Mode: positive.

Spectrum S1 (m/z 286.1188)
Main peaks [25-100%] | 121.065 [C8H9O+]
Other peaks [0-25%] | 93.071 [C7H9+] 103.055 [C8H7+] 122.069 286.119 [precursor]
Result: Ion formula probably C15H16N3O3+. Retention 2.1 min.

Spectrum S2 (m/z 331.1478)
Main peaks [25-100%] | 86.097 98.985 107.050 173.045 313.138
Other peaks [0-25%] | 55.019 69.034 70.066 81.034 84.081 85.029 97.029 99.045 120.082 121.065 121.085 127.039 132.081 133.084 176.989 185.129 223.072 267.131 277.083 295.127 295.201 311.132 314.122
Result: Precursor loses NH3 to 314.122, H2O to 313.138, 2 H2O to 295.127. By mass alone: 132.081 C9H10N+, 127.039 C6H7O3+, 121.065 C8H9O+, 120.082 C8H10N+, 107.050 C7H7O+, 99.045 C5H7O2+, 97.029 C5H5O2+, 86.097 C5H12N+, 85.029 C4H5O2+, 84.081 C5H10N+, 81.034 C5H5O+, 70.066 C4H8N+. Possible markers: 86.097 (leucine or isoleucine immonium). Formula candidates: C12H24N2NaO7+, score 0.23. Retention 2.1 min.

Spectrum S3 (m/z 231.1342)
Main peaks [25-100%] | 84.081 [C5H10N+] 126.092 [C7H12NO+]
Other peaks [0-25%] | 127.095 189.124 [C8H17N2O3+] 213.124 [C10H17N2O3+]
Result: Likely N,N'-Diacetyl-lysine, CC(=O)NCCCCC(NC(C)=O)C(=O)O (C10H18N2O4, [M+H]+). Class: Carboxylic acids and derivatives. Retention 2.1 min.
Candidates for C10H18N2O4 [M+H]+, with the chance of each: N,N'-Diacetyl-lysine, CC(=O)NCCCCC(NC(C)=O)C(=O)O (77%) | none of these (23%)

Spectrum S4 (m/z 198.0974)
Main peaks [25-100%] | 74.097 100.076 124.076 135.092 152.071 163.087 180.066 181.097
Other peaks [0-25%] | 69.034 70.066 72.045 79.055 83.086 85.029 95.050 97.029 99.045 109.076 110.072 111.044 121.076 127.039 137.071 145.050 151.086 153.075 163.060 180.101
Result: Ion formula probably C6H16NO6+. The call may need more than this one scan. Much of the strong signal is not assigned to this ion. Retention 2.1 min.

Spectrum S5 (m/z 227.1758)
Main peaks [25-100%] | 84.081 [C5H10N+]
Other peaks [0-25%] | 70.066 [C4H8N+] 85.085 96.081 [C6H10N+] 100.113 [C6H14N+] 124.076 [C7H10NO+] 142.050 167.070 168.065 182.082 210.077 210.111 227.176 [precursor]
Result: C12H23N2O2+; most likely C12H22N2O2 as [M+H]+. No structure assigned. Retention 2.1 min.

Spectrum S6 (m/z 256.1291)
Main peaks [25-100%] | 70.066 [C4H8N+] 82.066 [C5H8N+] 112.087 [C5H10N3+] 238.121
Other peaks [0-25%] | 81.034 [C5H5O+] 83.069 84.045 [C4H6NO+] 84.081 [C5H10N+] 85.066 [C5H9O+] 87.045 [C4H7O2+] 107.050 [C7H7O+] 112.076 [C6H10NO+] 124.076 [C7H10NO+] 126.055 [C6H8NO2+] 127.040 [C6H7O3+] 130.051 [C5H8NO3+] 135.044 [C8H7O2+] 136.076 [C8H10NO+] 154.087 [C8H12NO2+] 180.066 [C9H10NO3+] 180.103 [C10H14NO2+] 194.082 [C10H12NO3+] 196.097 [C10H14NO3+] 210.112 220.097 238.073 239.102 239.148
Result: Ion formula probably C11H18N3O4+. This scan alone may not settle the call. Retention 2.1 min.

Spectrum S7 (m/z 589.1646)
Main peaks [25-100%] | 314.064 [C13H14O9+•]
Other peaks [0-25%] | 70.066 [C4H8N+] 81.034 [C5H5O+] 84.045 [C4H6NO+] 84.081 [C5H10N+] 85.029 [C4H5O2+] 107.050 [C7H7O+] 109.029 [C6H5O2+] 127.039 [C6H7O3+] 129.102 [C6H13N2O+] 159.887 187.061 [C8H11O5+] 188.064 205.071 260.045 278.054 315.066 332.064 [C12H14NO10+] 350.075 397.890 487.861
Result: Ion formula probably C22H34KN2O14+. Another ion of the same compound would help confirm this. Retention 2.1 min.

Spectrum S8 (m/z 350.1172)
Main peaks [25-100%] | 180.012 [C8H6NO2S+] 247.054 [C12H11N2O2S+] 267.134 306.128 [C15H20N3O2S+] 315.156 350.119 [precursor]
Other peaks [0-25%] | 69.034 [C4H5O+] 70.066 [C4H8N+] 81.034 [C5H5O+] 84.081 [C5H10N+] 85.029 [C4H5O2+] 86.097 [C5H12N+] 96.045 [C5H6NO+] 97.029 [C5H5O2+] 107.050 [C7H7O+] 127.039 [C6H7O3+] 153.001 [C7H5O2S+] 154.050 [C7H8NO3+] 164.107 [C10H14NO+] 189.124 212.128 214.074 [C12H10N2O2+•] 230.139 248.057 297.146 307.131 333.166
Result: Ion formula probably C16H20N3O4S+. Retention 2.0 min.

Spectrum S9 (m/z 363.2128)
Main peaks [25-100%] | 88.113 [C5H14N+]
Other peaks [0-25%] | 70.066 [C4H8N+] 71.086 [C5H11+] 88.076 [C4H10NO+] 89.116 126.055 [C6H8NO2+] 138.055 [C7H8NO2+] 144.066 [C6H10NO3+] 168.066 [C8H10NO3+] 186.076 [C8H12NO4+] 202.108 [C9H16NO4+] 276.109 [C11H18NO7+]
Result: Ion formula probably C16H31N2O7+. The call may need more than this one scan. Retention 2.1 min.

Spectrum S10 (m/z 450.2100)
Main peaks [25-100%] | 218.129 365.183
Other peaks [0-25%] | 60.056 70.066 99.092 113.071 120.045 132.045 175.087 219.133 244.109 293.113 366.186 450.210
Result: By mass alone: 99.092 C5H11N2+, 70.066 C4H8N+. Retention 2.1 min.

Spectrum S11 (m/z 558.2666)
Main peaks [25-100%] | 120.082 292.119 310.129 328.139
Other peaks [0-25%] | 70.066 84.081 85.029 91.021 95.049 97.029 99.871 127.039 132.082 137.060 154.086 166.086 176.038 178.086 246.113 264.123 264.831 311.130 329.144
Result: By mass alone: 132.082 C9H10N+, 127.039 C6H7O3+, 120.082 C8H10N+, 97.029 C5H5O2+, 95.049 C6H7O+, 85.029 C4H5O2+, 84.081 C5H10N+, 70.066 C4H8N+. Possible markers: 120.082 (phenylalanine immonium). Retention 2.2 min.

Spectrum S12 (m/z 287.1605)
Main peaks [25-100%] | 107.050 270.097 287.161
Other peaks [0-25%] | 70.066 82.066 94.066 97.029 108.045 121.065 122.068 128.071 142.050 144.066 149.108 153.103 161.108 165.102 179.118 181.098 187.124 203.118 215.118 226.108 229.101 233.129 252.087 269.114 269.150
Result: Precursor loses H2O to 269.150, 3 H2O to 233.129. By mass alone: 165.102 C9H13N2O+, 153.103 C8H13N2O+, 149.108 C9H13N2+, 142.050 C6H8NO3+, 128.071 C6H10NO2+, 121.065 C8H9O+, 108.045 C6H6NO+, 107.050 C7H7O+, 97.029 C5H5O2+, 94.066 C6H8N+, 82.066 C5H8N+, 70.066 C4H8N+. Possible markers: 70.066 (proline immonium). Retention 2.1 min.

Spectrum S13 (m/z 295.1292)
Main peaks [25-100%] | 184.020 295.130 [precursor]
Other peaks [0-25%] | 70.066 [C4H8N+] 81.034 [C5H5O+] 84.081 [C5H10N+] 85.029 [C4H5O2+] 87.045 [C4H7O2+] 88.076 [C4H10NO+] 97.029 [C5H5O2+] 107.050 [C7H7O+] 127.039 [C6H7O3+] 134.060 [C8H8NO+] 137.060 [C8H9O2+] 150.091 [C9H12NO+] 152.071 [C8H10NO2+] 164.071 [C9H10NO2+] 190.086 [C11H12NO2+] 211.071 [C9H11N2O4+] 232.097 [C13H14NO3+] 233.128 240.082 250.108 [C13H16NO4+] 251.138 259.138 277.118 277.149 278.103 [C14H16NO5+] 279.134
Result: Ion formula probably C14H19N2O5+. Retention 2.1 min.

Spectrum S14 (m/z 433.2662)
Main peaks [25-100%] | 154.087 [C8H12NO2+] 171.113 [C8H15N2O2+] 172.097 [C8H14NO3+] 433.267 [precursor]
Other peaks [0-25%] | 82.066 [C5H8N+] 110.061 [C6H8NO+] 118.087 [C5H12NO2+] 126.092 [C7H12NO+] 153.103 [C8H13N2O+] 155.090 172.116 262.177 [C11H24N3O4+] 263.159
Result: Ion formula probably C19H37N4O7+. Retention 2.1 min.

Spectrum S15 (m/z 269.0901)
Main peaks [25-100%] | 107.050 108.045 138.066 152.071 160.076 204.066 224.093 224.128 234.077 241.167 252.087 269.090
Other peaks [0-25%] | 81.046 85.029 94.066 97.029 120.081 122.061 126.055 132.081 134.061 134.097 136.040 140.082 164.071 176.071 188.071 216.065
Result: By mass alone: 160.076 C10H10NO+, 136.040 C7H6NO2+, 134.097 C9H12N+, 132.081 C9H10N+, 126.055 C6H8NO2+, 122.061 C7H8NO+, 120.081 C8H10N+, 108.045 C6H6NO+, 107.050 C7H7O+, 97.029 C5H5O2+, 94.066 C6H8N+, 85.029 C4H5O2+. Possible markers: 120.081 (phenylalanine immonium). Retention 2.1 min.

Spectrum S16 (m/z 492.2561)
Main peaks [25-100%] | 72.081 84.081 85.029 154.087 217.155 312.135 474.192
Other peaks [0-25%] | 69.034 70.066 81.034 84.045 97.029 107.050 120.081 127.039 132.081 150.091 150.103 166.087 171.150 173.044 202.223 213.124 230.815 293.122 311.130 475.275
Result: By mass alone: 171.150 C9H19N2O+, 154.087 C8H12NO2+, 150.103 C8H12N3+, 150.091 C9H12NO+, 132.081 C9H10N+, 127.039 C6H7O3+, 120.081 C8H10N+, 107.050 C7H7O+, 97.029 C5H5O2+, 85.029 C4H5O2+, 84.081 C5H10N+, 84.045 C4H6NO+, 81.034 C5H5O+, 72.081 C4H10N+, 70.066 C4H8N+, 69.034 C4H5O+. Possible markers: 120.081 (phenylalanine immonium), 84.081 (lysine or pipecolate immonium). Retention 2.1 min.

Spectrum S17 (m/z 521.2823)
Main peaks [25-100%] | 85.029 [C4H5O2+] 127.039 [C6H7O3+] 145.050 [C6H9O4+] 147.077 [C5H11N2O3+] 163.060 [C6H11O5+] 164.107 [C10H14NO+] 184.097 [C9H14NO3+] 194.118 [C11H16NO2+] 230.139 [C11H20NO4+] 263.176 [C15H23N2O2+] 293.186 [C16H25N2O3+] 325.114 [C12H21O10+] 437.240 467.252 [C22H35N4O7+]
Other peaks [0-25%] | 69.034 [C4H5O+] 69.071 [C5H9+] 72.082 [C4H10N+] 84.045 [C4H6NO+] 86.097 [C5H12N+] 126.055 [C6H8NO2+] 130.050 [C5H8NO3+] 150.092 [C9H12NO+] 180.102 [C10H14NO2+] 198.113 [C10H16NO3+] 212.127 [C9H16N4O2+•] 321.181 468.254 503.272 [C22H39N4O9+]
Result: Ion formula probably C22H41N4O10+. Retention 2.1 min.

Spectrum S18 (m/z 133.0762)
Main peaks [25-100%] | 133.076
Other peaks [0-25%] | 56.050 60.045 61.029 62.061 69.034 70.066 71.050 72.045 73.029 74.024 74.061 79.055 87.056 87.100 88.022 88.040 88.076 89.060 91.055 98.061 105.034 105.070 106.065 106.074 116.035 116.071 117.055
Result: C8H9N2+; most likely C8H8N2 as [M+H]+. No structure assigned. Retention 2.1 min.

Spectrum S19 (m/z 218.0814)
Main peaks [25-100%] | 107.050 [C7H7O+] 113.071 158.060 [C10H8NO+] 218.081 [precursor]
Other peaks [0-25%] | 67.055 [C5H7+] 72.045 [C3H6NO+] 72.082 73.085 81.034 [C5H5O+] 85.029 [C4H5O2+] 86.061 [C4H8NO+] 88.076 95.050 [C6H7O+] 95.061 95.086 123.081 130.066 [C9H8N+] 140.071 159.068 [C10H9NO+•] 160.072 172.076 [C11H10NO+] 200.072 [C12H10NO2+] 200.093 200.128 203.143
Result: Composition C12H12NO3+; not identified further. Retention 2.1 min.

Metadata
Species: Cyrtopodium glutiniferum
Instrument: Q Exactive Plus
Preparation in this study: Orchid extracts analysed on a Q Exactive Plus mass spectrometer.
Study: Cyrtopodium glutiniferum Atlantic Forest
